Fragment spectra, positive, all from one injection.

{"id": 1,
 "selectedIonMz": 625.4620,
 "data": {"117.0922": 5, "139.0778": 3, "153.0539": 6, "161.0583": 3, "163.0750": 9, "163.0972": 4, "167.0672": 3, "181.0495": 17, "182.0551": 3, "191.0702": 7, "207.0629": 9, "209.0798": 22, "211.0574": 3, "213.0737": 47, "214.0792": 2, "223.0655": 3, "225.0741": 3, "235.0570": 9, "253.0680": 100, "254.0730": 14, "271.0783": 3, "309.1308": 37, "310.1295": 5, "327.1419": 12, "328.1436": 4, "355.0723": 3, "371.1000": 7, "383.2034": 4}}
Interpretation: Ion formula probably C36H65O8+. Estimated probability 0.65. Observed at 16.3 min.
Annotated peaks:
  383.2034: C20H31O7+
  327.1419: C16H23O7+
  309.1308: C16H21O6+
  253.0680: C12H13O6+
  235.0570: C12H11O5+
  213.0737: C10H13O5+
  209.0798: C11H13O4+
  207.0629: C11H11O4+
  191.0702: C11H11O3+
  181.0495: C9H9O4+
  163.0750: C10H11O2+
  153.0539: C8H9O3+
  117.0922: C6H13O2+

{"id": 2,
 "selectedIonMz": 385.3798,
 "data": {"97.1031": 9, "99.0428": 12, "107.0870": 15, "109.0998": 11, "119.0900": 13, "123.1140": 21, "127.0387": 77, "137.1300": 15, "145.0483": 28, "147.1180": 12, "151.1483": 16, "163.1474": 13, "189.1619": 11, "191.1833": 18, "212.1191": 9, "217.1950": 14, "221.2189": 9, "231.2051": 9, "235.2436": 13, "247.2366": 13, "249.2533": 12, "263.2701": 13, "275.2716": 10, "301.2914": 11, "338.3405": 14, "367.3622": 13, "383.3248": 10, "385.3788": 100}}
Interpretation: Fragments with one fitting formula: 151.1483 C11H19+, 107.0870 C8H11+. No formula scored well. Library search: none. Observed at 16.2 min.

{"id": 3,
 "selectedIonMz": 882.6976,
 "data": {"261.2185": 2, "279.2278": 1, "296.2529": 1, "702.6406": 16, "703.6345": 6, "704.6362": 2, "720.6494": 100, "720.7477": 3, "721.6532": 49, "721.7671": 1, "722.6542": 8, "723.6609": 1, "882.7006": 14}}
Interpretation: Neutral losses: C6H10O5 to 720.6494, C6H12O6 to 702.6406. No formula scored well. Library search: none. Observed at 16.4 min.

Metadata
Source given for the study: eudicotyledons
Instrument: Maxis II q-TOF
Preparation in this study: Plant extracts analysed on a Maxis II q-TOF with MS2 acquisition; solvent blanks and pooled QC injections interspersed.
Material: stem
Title: Various plant parts
Repository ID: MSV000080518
